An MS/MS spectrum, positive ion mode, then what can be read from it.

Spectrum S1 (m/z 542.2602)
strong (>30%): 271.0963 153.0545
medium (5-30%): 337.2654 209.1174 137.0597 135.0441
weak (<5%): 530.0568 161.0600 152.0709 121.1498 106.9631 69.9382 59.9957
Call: Ion C26H40NO11+, likely [M+NH4]+ of C26H36O11; structure open. This scan alone may not settle the call. Retention time: 5.8 min.
Peak assignments: m/z 135.0441 C8H7O2+; m/z 137.0597 C8H9O2+; m/z 153.0545 C8H9O3+; m/z 209.1174 C12H17O3+; m/z 271.0963 C16H15O4+

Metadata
Sample origin: Tradescantia spathacea
Acquired on: Orbitrap Fusion
Material: stem
Setting: botanical garden, adult live plants
Project: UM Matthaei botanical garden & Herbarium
